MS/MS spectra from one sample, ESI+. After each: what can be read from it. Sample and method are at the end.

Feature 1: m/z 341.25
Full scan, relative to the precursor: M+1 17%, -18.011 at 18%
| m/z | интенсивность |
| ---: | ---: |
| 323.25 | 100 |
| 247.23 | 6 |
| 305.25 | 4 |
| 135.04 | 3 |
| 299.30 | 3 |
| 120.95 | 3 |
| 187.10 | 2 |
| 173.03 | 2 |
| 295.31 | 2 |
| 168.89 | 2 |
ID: Tentative composition C23H33O2+. This spectrum alone may not be enough to confirm it. RT 5320 s. Energy setting: 35.

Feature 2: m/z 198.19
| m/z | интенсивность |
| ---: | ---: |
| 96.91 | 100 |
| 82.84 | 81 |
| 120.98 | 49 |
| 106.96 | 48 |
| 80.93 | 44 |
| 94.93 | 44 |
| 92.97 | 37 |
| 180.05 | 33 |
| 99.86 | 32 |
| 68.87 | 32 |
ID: Tentative composition C12H24NO+. This spectrum alone may not be enough to confirm it. RT 5320 s. Energy setting: 35.

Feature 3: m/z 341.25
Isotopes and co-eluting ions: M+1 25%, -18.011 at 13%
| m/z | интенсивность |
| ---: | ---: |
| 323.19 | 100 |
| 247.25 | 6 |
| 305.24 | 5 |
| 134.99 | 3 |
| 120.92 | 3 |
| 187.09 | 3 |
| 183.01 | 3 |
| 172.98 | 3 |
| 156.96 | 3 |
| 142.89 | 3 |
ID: Tentative composition C23H33O2+. This spectrum alone may not be enough to confirm it. RT 5323 s. Energy setting: 35.

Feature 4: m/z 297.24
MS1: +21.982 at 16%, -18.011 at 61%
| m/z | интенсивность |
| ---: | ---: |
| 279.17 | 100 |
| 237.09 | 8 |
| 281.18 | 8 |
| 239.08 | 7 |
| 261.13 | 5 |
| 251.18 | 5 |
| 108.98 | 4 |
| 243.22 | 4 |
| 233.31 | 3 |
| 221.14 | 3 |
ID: Tentative composition C18H33O3+. This spectrum alone may not be enough to confirm it. RT 5325 s. Energy setting: 35.

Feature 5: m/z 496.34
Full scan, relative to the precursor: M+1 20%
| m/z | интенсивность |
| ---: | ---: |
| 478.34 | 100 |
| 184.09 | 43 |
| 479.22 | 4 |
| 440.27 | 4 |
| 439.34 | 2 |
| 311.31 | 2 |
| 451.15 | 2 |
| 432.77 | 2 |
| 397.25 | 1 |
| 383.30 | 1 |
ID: Tentative composition C24H51NO7P+. This spectrum alone may not be enough to confirm it. RT 5327 s. Energy setting: 35.

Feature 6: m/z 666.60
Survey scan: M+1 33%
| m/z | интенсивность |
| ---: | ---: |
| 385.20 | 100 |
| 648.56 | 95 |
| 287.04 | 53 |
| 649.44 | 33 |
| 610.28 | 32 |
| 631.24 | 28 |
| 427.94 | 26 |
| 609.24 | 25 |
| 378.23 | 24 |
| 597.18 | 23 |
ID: Tentative composition C41H80NO5+. This spectrum alone may not be enough to confirm it. RT 5330 s. Energy setting: 35.

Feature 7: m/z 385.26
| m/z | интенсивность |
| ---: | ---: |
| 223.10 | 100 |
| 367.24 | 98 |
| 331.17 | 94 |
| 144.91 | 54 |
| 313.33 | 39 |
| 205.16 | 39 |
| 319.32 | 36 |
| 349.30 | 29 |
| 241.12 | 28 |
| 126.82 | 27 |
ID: Tentative composition C21H37O6+. This spectrum alone may not be enough to confirm it. RT 5340 s. Energy setting: 35.

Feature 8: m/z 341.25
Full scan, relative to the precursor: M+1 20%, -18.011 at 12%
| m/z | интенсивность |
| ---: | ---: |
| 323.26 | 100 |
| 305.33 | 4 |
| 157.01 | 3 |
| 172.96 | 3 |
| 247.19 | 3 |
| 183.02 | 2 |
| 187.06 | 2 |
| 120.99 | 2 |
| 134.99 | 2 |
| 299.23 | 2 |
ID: Tentative composition C23H33O2+. This spectrum alone may not be enough to confirm it. RT 5356 s. Energy setting: 35.

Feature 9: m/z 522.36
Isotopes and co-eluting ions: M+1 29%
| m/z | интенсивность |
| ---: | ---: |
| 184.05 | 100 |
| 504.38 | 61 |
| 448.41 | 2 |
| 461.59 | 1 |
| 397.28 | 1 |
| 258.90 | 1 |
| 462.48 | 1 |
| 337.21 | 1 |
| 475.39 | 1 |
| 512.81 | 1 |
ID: Tentative composition C26H53NO7P+. This spectrum alone may not be enough to confirm it. RT 5369 s. Energy setting: 35.

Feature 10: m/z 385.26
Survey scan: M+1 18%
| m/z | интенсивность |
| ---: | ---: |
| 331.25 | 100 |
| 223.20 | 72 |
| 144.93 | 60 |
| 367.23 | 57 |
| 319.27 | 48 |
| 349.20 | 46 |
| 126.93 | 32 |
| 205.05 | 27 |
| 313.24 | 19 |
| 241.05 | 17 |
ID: Tentative composition C21H37O6+. This spectrum alone may not be enough to confirm it. RT 5371 s. Energy setting: 35.

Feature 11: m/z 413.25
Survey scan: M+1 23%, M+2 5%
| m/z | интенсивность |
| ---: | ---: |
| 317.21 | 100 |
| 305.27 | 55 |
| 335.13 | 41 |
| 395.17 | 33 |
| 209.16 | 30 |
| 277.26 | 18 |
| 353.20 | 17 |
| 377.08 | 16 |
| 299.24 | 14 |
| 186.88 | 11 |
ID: Tentative composition C22H37O7+. This spectrum alone may not be enough to confirm it. RT 5381 s. Energy setting: 35.

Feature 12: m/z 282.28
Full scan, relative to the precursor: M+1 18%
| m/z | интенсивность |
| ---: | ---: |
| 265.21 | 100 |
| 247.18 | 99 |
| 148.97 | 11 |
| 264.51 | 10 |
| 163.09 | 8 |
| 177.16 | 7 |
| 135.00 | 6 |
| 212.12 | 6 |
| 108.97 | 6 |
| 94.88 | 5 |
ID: Tentative composition C18H36NO+. This spectrum alone may not be enough to confirm it. RT 5388 s. Energy setting: 35.

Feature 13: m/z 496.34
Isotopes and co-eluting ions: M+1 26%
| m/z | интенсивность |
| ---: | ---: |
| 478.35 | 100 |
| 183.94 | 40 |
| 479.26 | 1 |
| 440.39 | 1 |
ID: Tentative composition C24H51NO7P+. This spectrum alone may not be enough to confirm it. RT 5389 s. Energy setting: 35.

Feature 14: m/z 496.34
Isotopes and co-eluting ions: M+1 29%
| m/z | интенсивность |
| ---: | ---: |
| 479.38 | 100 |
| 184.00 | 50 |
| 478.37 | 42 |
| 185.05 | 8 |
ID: Tentative composition C24H51NO7P+. This spectrum alone may not be enough to confirm it. RT 5398 s. Energy setting: 35.

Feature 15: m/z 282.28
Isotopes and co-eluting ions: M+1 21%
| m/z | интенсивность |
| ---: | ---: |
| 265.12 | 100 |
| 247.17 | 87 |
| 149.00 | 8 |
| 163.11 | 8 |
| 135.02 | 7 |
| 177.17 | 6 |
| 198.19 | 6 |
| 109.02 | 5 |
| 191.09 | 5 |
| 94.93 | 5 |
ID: Tentative composition C18H36NO+. This spectrum alone may not be enough to confirm it. RT 5399 s. Energy setting: 35.

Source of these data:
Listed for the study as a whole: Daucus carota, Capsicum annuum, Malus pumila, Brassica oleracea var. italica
Instrument: LTQ-FT (Thermo Fisher Scientific)
Sample metadata: tissue: fruit; organism: Capsicum annuum; isolate: KDRI2022_SE62_KP008
Title: LC-MS analysis of 15 vegetables and fruits
